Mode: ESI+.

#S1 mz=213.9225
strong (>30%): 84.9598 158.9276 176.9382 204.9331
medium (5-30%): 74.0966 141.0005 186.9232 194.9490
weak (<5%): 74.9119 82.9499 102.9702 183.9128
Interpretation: Likely inorganic or metal-containing ion. (p = 0.80). Retention time: 0.7 min.

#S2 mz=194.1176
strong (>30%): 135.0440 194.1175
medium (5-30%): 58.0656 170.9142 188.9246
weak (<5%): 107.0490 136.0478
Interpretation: Tentatively (4-carboxyphenyl)methyl-trimethylazanium, C[N+](C)(C)Cc1ccc(C(=O)O)cc1 or a related isomer (C11H16NO2, [M]+). (p = 0.52). Retention time: 0.7 min.
Ranked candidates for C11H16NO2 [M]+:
- 39% (4-carboxyphenyl)methyl-trimethylazanium, C[N+](C)(C)Cc1ccc(C(=O)O)cc1
- 3% (3-carboxyphenyl)methyl-trimethylazanium, C[N+](C)(C)Cc1cccc(C(=O)O)c1
- 58% something else
Fragment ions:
- 58.0656 C3H8N+
- 107.0490 C7H7O+ loss of C4H9NO
- 135.0440 C8H7O2+ loss of C3H9N
- 194.1175 C11H16NO2+ (precursor)

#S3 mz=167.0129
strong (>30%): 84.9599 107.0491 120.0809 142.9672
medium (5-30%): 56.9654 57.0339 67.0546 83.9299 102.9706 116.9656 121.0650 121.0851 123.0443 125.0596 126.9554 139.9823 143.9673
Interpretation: Reads as calcium adduct ion (CaC5H7N2O2+). This scan alone may not settle the call. (p = 0.84). Retention time: 0.7 min.

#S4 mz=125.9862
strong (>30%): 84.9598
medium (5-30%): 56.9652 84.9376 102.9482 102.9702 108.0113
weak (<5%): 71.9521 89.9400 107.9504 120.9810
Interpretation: Likely inorganic or metal-containing ion. (p = 0.80). Retention time: 0.7 min.

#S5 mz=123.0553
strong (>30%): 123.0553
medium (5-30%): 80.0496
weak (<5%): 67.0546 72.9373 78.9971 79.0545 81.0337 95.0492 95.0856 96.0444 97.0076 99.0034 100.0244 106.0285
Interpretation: [M+H]+ of C6H6N2O, probably Nicotinamide, NC(=O)c1cccnc1. Likely class: Pyridines and derivatives. (p = 0.90). Retention time: 0.8 min.
Ranked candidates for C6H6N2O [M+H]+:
- 90% Nicotinamide, NC(=O)c1cccnc1
- 10% something else
Fragment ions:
- 67.0546 C5H7+ loss of CN2O
- 80.0496 C5H6N+ loss of HNCO
- 81.0337 C5H5O+ loss of CH2N2
- 96.0444 C5H6NO+ loss of HCN
- 106.0285 C6H4NO+ loss of NH3
- 123.0553 C6H7N2O+ (precursor)

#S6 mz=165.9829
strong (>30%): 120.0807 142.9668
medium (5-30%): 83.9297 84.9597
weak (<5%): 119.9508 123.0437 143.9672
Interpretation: Likely inorganic or metal-containing ion. (p = 0.80). Retention time: 0.8 min.

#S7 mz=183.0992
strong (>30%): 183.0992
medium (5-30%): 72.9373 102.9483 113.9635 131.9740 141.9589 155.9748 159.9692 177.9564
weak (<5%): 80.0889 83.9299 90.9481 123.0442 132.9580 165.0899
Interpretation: Likely inorganic or metal-containing ion. (p = 0.80). Retention time: 0.8 min.

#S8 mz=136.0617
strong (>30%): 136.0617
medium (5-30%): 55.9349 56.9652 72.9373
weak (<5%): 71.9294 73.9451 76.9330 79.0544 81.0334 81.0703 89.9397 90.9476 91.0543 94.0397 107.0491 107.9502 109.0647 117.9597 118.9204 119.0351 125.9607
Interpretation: Likely inorganic or metal-containing ion. (p = 0.80). Retention time: 0.9 min.

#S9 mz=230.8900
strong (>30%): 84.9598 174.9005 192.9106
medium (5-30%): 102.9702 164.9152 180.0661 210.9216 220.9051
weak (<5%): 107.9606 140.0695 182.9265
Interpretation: Likely inorganic or metal-containing ion. (p = 0.80). Retention time: 0.9 min.

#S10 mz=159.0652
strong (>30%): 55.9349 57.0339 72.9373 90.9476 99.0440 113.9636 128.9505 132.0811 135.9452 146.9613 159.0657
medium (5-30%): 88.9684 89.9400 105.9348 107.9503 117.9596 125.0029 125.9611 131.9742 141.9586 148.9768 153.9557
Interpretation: Best ion formula, uncertain: C7H11O4+. Some main peaks are unassigned, so the spectrum may be mixed. Retention time: 0.9 min.

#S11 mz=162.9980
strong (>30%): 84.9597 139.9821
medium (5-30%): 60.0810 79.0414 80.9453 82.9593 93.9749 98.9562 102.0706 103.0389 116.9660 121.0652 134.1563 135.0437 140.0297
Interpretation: Likely inorganic or metal-containing ion. (p = 0.80). Retention time: 1.0 min.

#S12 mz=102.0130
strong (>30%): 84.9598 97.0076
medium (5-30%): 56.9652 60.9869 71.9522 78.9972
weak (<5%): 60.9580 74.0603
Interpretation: Likely inorganic or metal-containing ion. (p = 0.80). Retention time: 1.1 min.

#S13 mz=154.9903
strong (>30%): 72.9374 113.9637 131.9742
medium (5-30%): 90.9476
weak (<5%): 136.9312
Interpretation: Likely inorganic or metal-containing ion. (p = 0.80). Retention time: 1.1 min.

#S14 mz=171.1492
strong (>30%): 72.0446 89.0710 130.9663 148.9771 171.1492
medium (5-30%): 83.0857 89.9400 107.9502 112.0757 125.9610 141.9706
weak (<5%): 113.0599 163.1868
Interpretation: [M+H]+ of C9H18N2O; best candidate, uncertain: 3-Cyclohexyl-1,1-dimethylurea, CN(C)C(=O)NC1CCCCC1. (p = 0.59). Retention time: 1.2 min.
Ranked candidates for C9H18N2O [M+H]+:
- 59% 3-Cyclohexyl-1,1-dimethylurea, CN(C)C(=O)NC1CCCCC1
- 41% something else
Fragment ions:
- 72.0446 C3H6NO+ loss of C6H13N
- 83.0857 C6H11+ loss of C3H8N2O
- 89.0710 C3H9N2O+ loss of C6H10
- 112.0757 C6H10NO+ loss of C3H9N
- 171.1492 C9H19N2O+ (precursor)

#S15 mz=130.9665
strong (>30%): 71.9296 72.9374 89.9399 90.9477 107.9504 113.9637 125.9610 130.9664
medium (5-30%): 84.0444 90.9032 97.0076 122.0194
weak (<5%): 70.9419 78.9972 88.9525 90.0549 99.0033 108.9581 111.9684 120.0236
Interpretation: Likely inorganic or metal-containing ion. (p = 0.80). Retention time: 1.2 min.

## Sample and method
Species: Mus musculus
Acquired on: Q Exactive
Preparation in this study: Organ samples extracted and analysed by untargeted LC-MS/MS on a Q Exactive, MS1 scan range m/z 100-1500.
Sex: female
Study: ABX 3D Mouse Plates 22-28
MassIVE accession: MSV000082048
